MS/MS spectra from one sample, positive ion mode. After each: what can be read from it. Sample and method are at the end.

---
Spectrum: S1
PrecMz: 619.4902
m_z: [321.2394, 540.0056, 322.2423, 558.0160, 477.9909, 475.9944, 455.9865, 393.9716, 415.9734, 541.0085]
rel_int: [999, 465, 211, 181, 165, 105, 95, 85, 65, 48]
The ion is C36H68NaO6+. Much of the strong signal is not assigned to this ion. RT = 7.3 min

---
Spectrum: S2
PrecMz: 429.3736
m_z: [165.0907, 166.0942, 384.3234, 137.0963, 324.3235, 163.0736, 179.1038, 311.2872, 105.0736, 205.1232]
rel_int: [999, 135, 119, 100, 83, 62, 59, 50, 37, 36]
Small ions: 137.0963 C9H13O+. Tentative formulas, best first: C29H49O2+ 0.29. RT = 7.3 min

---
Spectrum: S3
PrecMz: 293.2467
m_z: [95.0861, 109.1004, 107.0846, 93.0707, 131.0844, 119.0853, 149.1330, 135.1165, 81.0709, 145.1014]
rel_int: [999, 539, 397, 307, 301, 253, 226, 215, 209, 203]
Likely formula C19H32O2 ([M+H]+, ion C19H33O2+). Likely class: Fatty Acyls. Estimated probability 0.81. RT = 7.4 min.
Assigned peaks: 95.0861: C7H11+ | 107.0846: C8H11+ | 109.1004: C8H13+ | 119.0853: C9H11+ | 131.0844: C10H11+ | 135.1165: C10H15+ | 145.1014: C11H13+

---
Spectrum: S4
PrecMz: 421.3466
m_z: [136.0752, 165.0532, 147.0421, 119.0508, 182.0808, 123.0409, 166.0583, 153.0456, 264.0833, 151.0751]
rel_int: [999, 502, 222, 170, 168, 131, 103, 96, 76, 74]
Tentative composition C30H45O+. A better scan would help confirm this. Much of the strong signal is not assigned to this ion. RT = 7.5 min

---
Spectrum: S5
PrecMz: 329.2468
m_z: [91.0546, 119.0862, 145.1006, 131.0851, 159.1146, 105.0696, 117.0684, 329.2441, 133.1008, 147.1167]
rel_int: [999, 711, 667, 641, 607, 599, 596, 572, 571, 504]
The ion is C22H33O2+. A better scan would help confirm this. Estimated probability 0.98. RT = 7.8 min.
Assigned peaks: 91.0546: C7H7+ | 105.0696: C8H9+ | 117.0684: C9H9+ | 131.0851: C10H11+ | 133.1008: C10H13+ | 145.1006: C11H13+ | 147.1167: C11H15+ | 329.2441: C22H33O2+ precursor

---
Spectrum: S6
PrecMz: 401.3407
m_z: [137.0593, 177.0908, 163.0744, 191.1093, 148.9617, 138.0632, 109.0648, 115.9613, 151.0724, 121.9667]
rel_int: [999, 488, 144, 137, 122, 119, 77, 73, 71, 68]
Likely formula C27H44O2 ([M+H]+, ion C27H45O2+). Estimated probability 0.76. RT = 8.2 min.
Assigned peaks: 109.0648: C7H9O+ | 137.0593: C8H9O2+ | 163.0744: C10H11O2+ | 177.0908: C11H13O2+
Candidates for C27H44O2 [M+H]+, with the chance of each: CC(C)=CCCC(C)CCCC(C)CCCC1(C)CCc2cc(O)cc(C)c2O1: 0.15 | CC(=CCCC(C)CCCC1(C)CCc2cc(O)cc(C)c2O1)CCCC(C)C: 0.14 | CC(=CCCC1(C)CCc2cc(O)cc(C)c2O1)CCCC(C)CCCC(C)C: 0.12 | something else: 0.59

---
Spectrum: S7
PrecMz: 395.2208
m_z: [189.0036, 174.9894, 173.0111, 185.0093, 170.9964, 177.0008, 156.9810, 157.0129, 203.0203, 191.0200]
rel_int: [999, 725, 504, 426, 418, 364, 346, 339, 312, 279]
Small ions: 157.0129 C6H5O5+. RT = 8.2 min

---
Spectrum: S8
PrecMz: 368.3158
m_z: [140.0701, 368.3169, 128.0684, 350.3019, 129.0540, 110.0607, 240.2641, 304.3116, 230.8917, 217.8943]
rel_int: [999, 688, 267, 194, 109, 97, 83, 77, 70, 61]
Tentative formulas, best first: C22H42NO3+ 0.60. Top candidate: [M+H]+ of C22H41NO3. Under C22H42NO3+: peaks explained: 140.0701 C7H10NO2+, 129.0540 C6H9O3+. RT = 8.4 min

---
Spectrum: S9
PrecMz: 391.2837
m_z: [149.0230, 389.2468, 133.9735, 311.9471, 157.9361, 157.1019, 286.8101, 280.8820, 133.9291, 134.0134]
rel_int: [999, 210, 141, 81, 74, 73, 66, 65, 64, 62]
Likely formula C24H38O4 ([M+H]+, ion C24H39O4+). Estimated probability 0.81. RT = 9.0 min.
Assigned peaks: 149.0230: C8H5O3+
Candidates for C24H38O4 [M+H]+, with the chance of each: Dioctyl Phthalate, CCCCCCCCOC(=O)c1ccccc1C(=O)OCCCCCCCC: 0.05 | Diisooctyl phthalate, CC(C)CCCCCOC(=O)c1ccccc1C(=O)OCCCCCC(C)C: 0.05 | Di-n-2-propylpentylphthalate, CCCC(CCC)COC(=O)c1ccccc1C(=O)OCC(CCC)CCC: 0.04 | something else: 0.86

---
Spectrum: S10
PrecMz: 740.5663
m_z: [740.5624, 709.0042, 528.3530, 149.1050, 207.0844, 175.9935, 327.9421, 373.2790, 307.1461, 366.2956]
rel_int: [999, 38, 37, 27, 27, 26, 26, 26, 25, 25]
Tentative composition C40H79NNaO9+. A better scan would help confirm this. RT = 9.3 min

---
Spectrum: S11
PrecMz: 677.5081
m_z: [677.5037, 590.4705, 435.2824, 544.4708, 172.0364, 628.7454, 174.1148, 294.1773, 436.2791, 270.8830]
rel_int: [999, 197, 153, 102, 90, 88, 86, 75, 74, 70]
The ion is C37H70N2NaO7+. A better scan would help confirm this. RT = 10.0 min

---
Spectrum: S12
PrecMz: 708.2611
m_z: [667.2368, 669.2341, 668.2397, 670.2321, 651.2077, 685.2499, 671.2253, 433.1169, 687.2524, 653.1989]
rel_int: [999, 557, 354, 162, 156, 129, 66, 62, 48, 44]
Tentative formulas, best first: C35H43NNaO13+ 0.20. RT = 10.0 min

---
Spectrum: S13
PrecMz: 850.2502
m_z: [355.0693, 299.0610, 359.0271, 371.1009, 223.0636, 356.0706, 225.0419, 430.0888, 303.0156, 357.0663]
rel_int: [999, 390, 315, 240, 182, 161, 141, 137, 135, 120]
Reads as siloxane background ion. Estimated probability 0.95. RT = 10.1 min

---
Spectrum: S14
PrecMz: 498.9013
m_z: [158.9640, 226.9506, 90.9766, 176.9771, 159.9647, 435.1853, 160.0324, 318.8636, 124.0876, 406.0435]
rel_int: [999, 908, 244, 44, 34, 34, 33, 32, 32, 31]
Reads as inorganic or metal-containing ion. Estimated probability 0.80. RT = 12.1 min

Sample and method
Source: Mus musculus
Instrument: impact
Material: caecum tissue
Method: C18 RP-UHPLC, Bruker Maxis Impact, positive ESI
Extract: methanol-water (1:1)
Health: healthy
Title: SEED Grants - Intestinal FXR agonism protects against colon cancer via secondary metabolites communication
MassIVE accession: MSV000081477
